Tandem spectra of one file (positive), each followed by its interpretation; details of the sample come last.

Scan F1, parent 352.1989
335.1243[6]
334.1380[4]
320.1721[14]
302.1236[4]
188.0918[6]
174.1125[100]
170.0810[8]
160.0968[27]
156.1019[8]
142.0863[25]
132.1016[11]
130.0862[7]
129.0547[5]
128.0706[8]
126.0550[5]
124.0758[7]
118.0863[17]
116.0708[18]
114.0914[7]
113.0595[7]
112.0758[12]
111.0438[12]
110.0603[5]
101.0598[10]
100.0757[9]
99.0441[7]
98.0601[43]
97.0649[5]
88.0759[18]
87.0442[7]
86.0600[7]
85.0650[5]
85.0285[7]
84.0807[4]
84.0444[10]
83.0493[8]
Neutral losses: CH4O to 320.1721. Low-mass fragments fit 174.1125 C8H16NO3+, 160.0968 C7H14NO3+, 156.1019 C8H14NO2+, 142.0863 C7H12NO2+, 132.1016 C6H14NO2+, 130.0862 C6H12NO2+, 129.0547 C6H9O3+, 128.0706 C6H10NO2+, 124.0758 C7H10NO+, 118.0863 C5H12NO2+, 116.0708 C5H10NO2+, 114.0914 C6H12NO+, 113.0595 C6H9O2+, 112.0758 C6H10NO+, 111.0438 C6H7O2+, 110.0603 C6H8NO+, 101.0598 C5H9O2+, 100.0757 C5H10NO+, 99.0441 C5H7O2+, 98.0601 C5H8NO+, 88.0759 C4H10NO+, 87.0442 C4H7O2+, 86.0600 C4H8NO+, 85.0650 C5H9O+, 85.0285 C4H5O2+, 84.0444 C4H6NO+, 83.0493 C5H7O+. RT = 1.4 min

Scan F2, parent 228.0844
228.0846[59] (C8H15NNaO5+ precursor)
210.1491[6]
210.1122[7]
210.0758[9]
196.0967[5]
196.0581[100] (C7H11NNaO4+ loss of CH4O)
182.1183[4]
182.0808[7]
181.9508[9]
168.1019[5]
168.0658[4] (C8H10NO3+ loss of H5NaO2)
164.0709[5]
163.9402[10]
154.0863[4] (C8H12NO2+ loss of H3NaO3)
150.0911[11]
142.0865[4] (C7H12NO2+ loss of CH3NaO3)
136.0757[5] (C8H10NO+ loss of H5NaO4)
128.9509[4]
124.0756[5] (C7H10NO+)
Likely formula C8H15NO5 ([M+Na]+, ion C8H15NNaO5+). RT = 1.4 min

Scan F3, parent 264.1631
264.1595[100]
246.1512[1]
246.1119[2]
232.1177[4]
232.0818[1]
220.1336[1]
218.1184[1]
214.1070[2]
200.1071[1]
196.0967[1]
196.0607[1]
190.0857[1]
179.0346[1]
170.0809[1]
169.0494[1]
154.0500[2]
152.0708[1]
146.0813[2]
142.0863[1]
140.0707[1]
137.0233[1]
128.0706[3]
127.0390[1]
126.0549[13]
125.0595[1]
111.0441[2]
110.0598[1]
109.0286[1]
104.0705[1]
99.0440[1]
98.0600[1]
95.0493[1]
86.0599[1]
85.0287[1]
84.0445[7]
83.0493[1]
Formula candidates: C12H26NO3S+ (score 0.64, explains 64%). The first would be C12H25NO3S as [M+H]+. If C12H26NO3S+: peaks explained: 246.1512 C12H24NO2S+, 146.0813 C6H12NO3+, 142.0863 C7H12NO2+, 140.0707 C7H10NO2+, 128.0706 C6H10NO2+, 127.0390 C6H7O3+, 126.0549 C6H8NO2+, 125.0595 C7H9O2+, 111.0441 C6H7O2+, 110.0598 C6H8NO+, 109.0286 C6H5O2+, 104.0705 C4H10NO2+, 99.0440 C5H7O2+, 98.0600 C5H8NO+, 95.0493 C6H7O+, 86.0599 C4H8NO+, 85.0287 C4H5O2+, 84.0445 C4H6NO+, 83.0493 C5H7O+. RT = 1.4 min

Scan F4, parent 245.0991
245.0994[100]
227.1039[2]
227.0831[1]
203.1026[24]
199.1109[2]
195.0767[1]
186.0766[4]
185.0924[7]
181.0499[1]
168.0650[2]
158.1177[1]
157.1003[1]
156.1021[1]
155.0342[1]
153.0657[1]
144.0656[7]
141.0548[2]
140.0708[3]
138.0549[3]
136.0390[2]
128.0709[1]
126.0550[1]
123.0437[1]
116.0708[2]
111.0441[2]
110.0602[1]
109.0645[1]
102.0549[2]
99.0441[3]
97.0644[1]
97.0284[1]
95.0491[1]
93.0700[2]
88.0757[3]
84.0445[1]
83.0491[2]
Best ion formula, uncertain: C9H18NaO6+. A better scan would help confirm this. RT = 1.4 min

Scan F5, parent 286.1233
286.1230[100] (C12H20N3O3S+ precursor)
268.1141[5]
245.0998[8]
244.1116[43] (C10H18N3O2S+ loss of C2H2O)
242.1324[17] (C11H20N3OS+ loss of CO2)
226.1440[16] (C12H20NO3+ loss of N2S)
213.0690[20] (C9H13N2O2S+ loss of C3H7NO)
212.1282[6] (C11H18NO3+ loss of CH2N2S)
200.1213[13] (C9H18N3S+ loss of C3H2O3)
198.1060[5] (C9H16N3S+ loss of C3H4O3)
169.0794[66] (C8H13N2S+)
157.0797[6] (C7H13N2S+)
156.0716[5]
154.0563[7]
152.1184[7] (C8H14N3+)
123.0916[15] (C7H11N2+)
Best ion formula, uncertain: C12H20N3O3S+. A better scan would help confirm this. RT = 1.4 min.
Ranked candidates for C12H19N3O3S [M+H]+: CSc1c(CC(C(=O)[O-])N(C)C(C)=O)[n+](C)cn1C (in silico) (0.11); none of these (0.89)

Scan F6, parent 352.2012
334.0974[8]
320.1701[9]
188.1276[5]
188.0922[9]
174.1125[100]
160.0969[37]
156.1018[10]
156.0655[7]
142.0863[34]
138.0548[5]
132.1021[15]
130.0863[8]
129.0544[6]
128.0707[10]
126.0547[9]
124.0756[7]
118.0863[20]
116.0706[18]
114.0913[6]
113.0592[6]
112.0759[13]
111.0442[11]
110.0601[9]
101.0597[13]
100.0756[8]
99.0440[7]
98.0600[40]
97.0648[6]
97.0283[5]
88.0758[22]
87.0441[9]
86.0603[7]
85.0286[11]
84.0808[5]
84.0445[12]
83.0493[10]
Low-mass fragments fit 174.1125 C8H16NO3+, 160.0969 C7H14NO3+, 156.1018 C8H14NO2+, 142.0863 C7H12NO2+, 132.1021 C6H14NO2+, 130.0863 C6H12NO2+, 129.0544 C6H9O3+, 128.0707 C6H10NO2+, 126.0547 C6H8NO2+, 124.0756 C7H10NO+, 118.0863 C5H12NO2+, 116.0706 C5H10NO2+, 114.0913 C6H12NO+, 112.0759 C6H10NO+, 111.0442 C6H7O2+, 110.0601 C6H8NO+, 101.0597 C5H9O2+, 100.0756 C5H10NO+, 99.0440 C5H7O2+, 98.0600 C5H8NO+, 97.0648 C6H9O+, 88.0758 C4H10NO+, 87.0441 C4H7O2+, 86.0603 C4H8NO+, 85.0286 C4H5O2+, 84.0808 C5H10N+, 84.0445 C4H6NO+, 83.0493 C5H7O+. RT = 1.4 min

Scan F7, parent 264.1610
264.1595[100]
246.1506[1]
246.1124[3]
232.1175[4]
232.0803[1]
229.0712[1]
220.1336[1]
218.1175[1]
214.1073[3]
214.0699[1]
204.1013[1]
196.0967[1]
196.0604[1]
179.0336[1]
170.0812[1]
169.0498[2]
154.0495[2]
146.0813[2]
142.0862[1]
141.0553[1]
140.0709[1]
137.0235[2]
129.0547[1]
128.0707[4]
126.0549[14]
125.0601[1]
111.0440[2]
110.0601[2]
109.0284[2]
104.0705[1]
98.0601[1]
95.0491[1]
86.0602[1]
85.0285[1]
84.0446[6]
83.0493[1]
Low-mass fragments fit 146.0813 C6H12NO3+, 142.0862 C7H12NO2+, 140.0709 C7H10NO2+, 129.0547 C6H9O3+, 128.0707 C6H10NO2+, 126.0549 C6H8NO2+, 125.0601 C7H9O2+, 111.0440 C6H7O2+, 110.0601 C6H8NO+, 109.0284 C6H5O2+, 104.0705 C4H10NO2+, 86.0602 C4H8NO+, 85.0285 C4H5O2+, 84.0446 C4H6NO+, 83.0493 C5H7O+. RT = 1.4 min

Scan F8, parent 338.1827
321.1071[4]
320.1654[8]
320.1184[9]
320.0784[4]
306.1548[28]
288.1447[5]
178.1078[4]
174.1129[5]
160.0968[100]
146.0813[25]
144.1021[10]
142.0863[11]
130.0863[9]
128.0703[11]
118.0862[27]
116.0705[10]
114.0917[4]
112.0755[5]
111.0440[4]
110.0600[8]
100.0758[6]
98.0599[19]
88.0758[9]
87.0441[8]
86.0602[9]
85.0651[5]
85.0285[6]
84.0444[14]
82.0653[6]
Low-mass fragments fit 174.1129 C8H16NO3+, 160.0968 C7H14NO3+, 146.0813 C6H12NO3+, 144.1021 C7H14NO2+, 142.0863 C7H12NO2+, 130.0863 C6H12NO2+, 118.0862 C5H12NO2+, 116.0705 C5H10NO2+, 110.0600 C6H8NO+, 100.0758 C5H10NO+, 98.0599 C5H8NO+, 88.0758 C4H10NO+, 87.0441 C4H7O2+, 86.0602 C4H8NO+, 85.0285 C4H5O2+, 84.0444 C4H6NO+, 82.0653 C5H8N+. RT = 1.4 min

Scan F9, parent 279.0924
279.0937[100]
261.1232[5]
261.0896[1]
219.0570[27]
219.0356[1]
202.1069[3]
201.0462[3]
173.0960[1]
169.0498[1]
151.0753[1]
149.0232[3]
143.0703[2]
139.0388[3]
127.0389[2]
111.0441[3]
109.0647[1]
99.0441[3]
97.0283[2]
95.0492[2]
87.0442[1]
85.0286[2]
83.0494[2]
Best ion formula, uncertain: C18H16OP+. RT = 1.5 min

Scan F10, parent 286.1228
286.1206[100] (C12H20N3O3S+ precursor)
268.1120[5] (C12H18N3O2S+ loss of H2O)
268.0807[3]
245.0995[6]
244.1115[39] (C10H18N3O2S+ loss of C2H2O)
242.1324[17] (C11H20N3OS+ loss of CO2)
240.1181[3]
226.1437[4] (C12H20NO3+ loss of N2S)
213.0692[18] (C9H13N2O2S+ loss of C3H7NO)
200.1216[13] (C9H18N3S+ loss of C3H2O3)
198.1052[4] (C9H16N3S+ loss of C3H4O3)
169.0793[69] (C8H13N2S+)
157.0792[5] (C7H13N2S+)
156.0712[7]
154.0560[7] (C7H10N2S+•)
152.1182[5] (C8H14N3+)
123.0916[11] (C7H11N2+)
Likely formula C12H19N3O3S ([M+H]+, ion C12H20N3O3S+). RT = 1.5 min.
Ranked candidates for C12H19N3O3S [M+H]+: CSc1c(CC(C(=O)[O-])N(C)C(C)=O)[n+](C)cn1C (in silico) (0.20); none of these (0.80)

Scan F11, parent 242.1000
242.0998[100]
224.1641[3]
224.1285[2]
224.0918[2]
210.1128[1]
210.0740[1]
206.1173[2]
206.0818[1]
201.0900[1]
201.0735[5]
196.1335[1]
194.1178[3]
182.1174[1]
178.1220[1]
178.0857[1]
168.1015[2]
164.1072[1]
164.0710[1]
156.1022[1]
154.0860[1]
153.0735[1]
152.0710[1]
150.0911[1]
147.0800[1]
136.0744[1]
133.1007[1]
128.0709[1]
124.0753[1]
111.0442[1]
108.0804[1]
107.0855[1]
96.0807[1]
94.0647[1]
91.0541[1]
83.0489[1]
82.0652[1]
Best ion formula, uncertain: C9H17NNaO5+. A better scan would help confirm this. RT = 1.5 min

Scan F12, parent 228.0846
228.0842[47] (C8H15NNaO5+ precursor)
210.1493[6]
210.1114[8]
210.0759[6]
196.0959[9]
196.0581[100] (C7H11NNaO4+ loss of CH4O)
182.1173[4]
181.9509[7]
168.1384[4]
163.9399[7]
150.0915[17]
115.0866[5]
Likely formula C8H15NO5 ([M+Na]+, ion C8H15NNaO5+). RT = 1.5 min

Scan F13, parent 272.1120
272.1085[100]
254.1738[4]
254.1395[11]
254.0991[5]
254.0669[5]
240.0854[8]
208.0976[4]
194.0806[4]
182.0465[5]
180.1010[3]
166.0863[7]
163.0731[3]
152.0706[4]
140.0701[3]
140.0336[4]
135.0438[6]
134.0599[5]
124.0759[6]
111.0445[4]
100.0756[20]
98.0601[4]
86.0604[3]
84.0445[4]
Neutral losses: CH4O to 240.0854, C5H8O4 to 140.0701. Low-mass fragments fit 152.0706 C8H10NO2+, 140.0336 C6H6NO3+, 124.0759 C7H10NO+, 111.0445 C6H7O2+, 100.0756 C5H10NO+, 98.0601 C5H8NO+, 86.0604 C4H8NO+, 84.0445 C4H6NO+. RT = 1.5 min

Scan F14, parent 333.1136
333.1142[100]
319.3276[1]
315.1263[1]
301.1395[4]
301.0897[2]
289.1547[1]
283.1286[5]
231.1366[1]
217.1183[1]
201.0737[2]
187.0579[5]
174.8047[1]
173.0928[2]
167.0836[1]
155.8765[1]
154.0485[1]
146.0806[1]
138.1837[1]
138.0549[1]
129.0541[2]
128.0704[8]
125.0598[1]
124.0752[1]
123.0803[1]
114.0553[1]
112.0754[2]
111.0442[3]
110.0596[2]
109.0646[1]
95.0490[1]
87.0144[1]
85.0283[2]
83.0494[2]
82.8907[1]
Likely formula C12H22O9 ([M+Na]+, ion C12H22NaO9+). RT = 1.5 min

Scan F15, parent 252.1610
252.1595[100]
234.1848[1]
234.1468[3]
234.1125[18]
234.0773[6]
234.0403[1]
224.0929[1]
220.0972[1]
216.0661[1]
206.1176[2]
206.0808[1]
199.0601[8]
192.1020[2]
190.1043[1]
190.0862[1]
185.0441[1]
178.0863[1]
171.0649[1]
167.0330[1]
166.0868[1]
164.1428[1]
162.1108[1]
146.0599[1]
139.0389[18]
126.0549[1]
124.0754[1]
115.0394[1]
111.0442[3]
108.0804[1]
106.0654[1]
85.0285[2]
Low-mass fragments fit 166.0868 C9H12NO2+, 139.0389 C7H7O3+, 126.0549 C6H8NO2+, 111.0442 C6H7O2+, 85.0285 C4H5O2+. RT = 1.5 min

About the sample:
Source given for the study: environmental samples
Instrument: Q Exactive
Material: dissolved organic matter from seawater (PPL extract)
Extract: solid phase extraction (PPL), methanol
Method: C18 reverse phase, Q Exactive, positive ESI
Title: Lab ETNP 2017 and 2018
